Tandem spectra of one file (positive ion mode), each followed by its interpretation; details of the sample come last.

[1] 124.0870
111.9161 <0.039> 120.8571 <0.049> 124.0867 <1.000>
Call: Best ion formula, uncertain: C6H10N3+. This scan alone may not settle the call. RT = 8.7 min

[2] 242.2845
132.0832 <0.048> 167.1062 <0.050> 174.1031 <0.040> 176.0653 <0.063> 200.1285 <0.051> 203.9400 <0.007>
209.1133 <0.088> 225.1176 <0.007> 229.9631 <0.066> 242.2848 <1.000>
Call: Composition C16H36N+; not identified further. RT = 9.2 min

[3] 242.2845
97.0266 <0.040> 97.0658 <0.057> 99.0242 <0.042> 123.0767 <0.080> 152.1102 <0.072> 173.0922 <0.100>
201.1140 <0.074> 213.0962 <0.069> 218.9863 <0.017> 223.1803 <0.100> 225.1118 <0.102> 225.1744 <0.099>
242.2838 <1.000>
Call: Best ion formula, uncertain: C16H36N+. RT = 8.6 min

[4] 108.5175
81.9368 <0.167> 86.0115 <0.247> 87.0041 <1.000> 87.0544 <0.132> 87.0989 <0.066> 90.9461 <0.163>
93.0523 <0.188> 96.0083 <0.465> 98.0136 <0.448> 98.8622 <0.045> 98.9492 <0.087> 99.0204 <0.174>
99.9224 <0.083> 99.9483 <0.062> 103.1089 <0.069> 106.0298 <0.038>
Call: No confident match or formula. RT = 10.0 min

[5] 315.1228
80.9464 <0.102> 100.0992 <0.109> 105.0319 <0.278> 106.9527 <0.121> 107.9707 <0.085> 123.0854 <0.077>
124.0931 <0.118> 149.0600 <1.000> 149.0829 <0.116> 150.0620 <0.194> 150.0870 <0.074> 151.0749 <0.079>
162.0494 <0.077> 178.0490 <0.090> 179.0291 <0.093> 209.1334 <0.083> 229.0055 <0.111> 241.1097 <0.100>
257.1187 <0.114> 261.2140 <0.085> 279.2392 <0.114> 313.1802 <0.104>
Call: Tentatively Diethylene glycol dibenzoate, O=C(OCCOCCOC(=O)c1ccccc1)c1ccccc1 (C18H18O5, [M+H]+). Much of the strong signal is not assigned to this ion. RT = 9.4 min

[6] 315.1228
99.0380 <0.083> 101.0661 <0.102> 105.0321 <0.158> 105.0575 <0.100> 106.0398 <0.075> 121.1042 <0.124>
128.1222 <0.075> 149.0606 <1.000> [C9H9O2+] 150.0686 <0.192> 151.0891 <0.070> 153.0948 <0.081> 157.0903 <0.097>
176.0626 <0.076> 179.1328 <0.104> 185.1473 <0.107> 186.9477 <0.098> 192.0702 <0.092> 200.0272 <0.098>
213.1134 <0.070> 259.0914 <0.073> 263.1386 <0.087> 297.2396 <0.105>
Call: Likely Diethylene glycol dibenzoate, O=C(OCCOCCOC(=O)c1ccccc1)c1ccccc1 or a close isomer (C18H18O5, [M+H]+). (p = 0.75). RT = 9.4 min.
Chance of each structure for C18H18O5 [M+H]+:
- Diethylene glycol dibenzoate, O=C(OCCOCCOC(=O)c1ccccc1)c1ccccc1 43%
- not listed 57%

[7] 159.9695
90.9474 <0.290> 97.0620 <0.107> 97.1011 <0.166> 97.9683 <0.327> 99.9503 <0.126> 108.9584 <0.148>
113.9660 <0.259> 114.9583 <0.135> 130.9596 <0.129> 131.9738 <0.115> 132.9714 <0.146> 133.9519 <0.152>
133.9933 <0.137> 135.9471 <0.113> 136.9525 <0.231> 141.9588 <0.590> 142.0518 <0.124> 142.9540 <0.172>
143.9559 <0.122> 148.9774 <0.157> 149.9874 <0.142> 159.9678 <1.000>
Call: Mass differences fit H2O to 141.9588, CO to 131.9738. RT = 10.0 min

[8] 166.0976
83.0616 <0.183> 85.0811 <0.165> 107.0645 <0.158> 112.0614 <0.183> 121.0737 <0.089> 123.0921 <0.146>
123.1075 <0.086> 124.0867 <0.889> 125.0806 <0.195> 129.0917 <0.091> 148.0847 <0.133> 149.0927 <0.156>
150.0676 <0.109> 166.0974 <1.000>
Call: Likely formula C8H11N3O ([M+H]+, ion C8H12N3O+). RT = 8.7 min

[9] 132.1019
86.0391 <0.188> 86.0956 <0.573> [C5H12N+ (loss of CH2O2)] 86.9246 <0.034> 87.0979 <0.145> 102.9151 <0.014> 115.9647 <0.085>
132.1024 <1.000> [C6H14NO2+ precursor]
Call: Likely formula C6H13NO2 ([M+H]+, ion C6H14NO2+). Likely class: Carboxylic acids and derivatives. This scan alone may not settle the call. (p = 0.90). RT = 9.1 min.
Chance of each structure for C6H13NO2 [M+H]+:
- Leucine, CC(C)CC(N)C(=O)O 31%
- not listed 69%

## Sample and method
Source: Homo sapiens
Acquired on: maXis
Preparation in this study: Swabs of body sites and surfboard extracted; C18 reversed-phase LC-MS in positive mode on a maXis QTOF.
Run details: material: skin swab: Mouth; method: C18 reversed phase, positive mode, maXis
Data set: Surferbiome Ireland
Keywords: surfer, american gut
Accession: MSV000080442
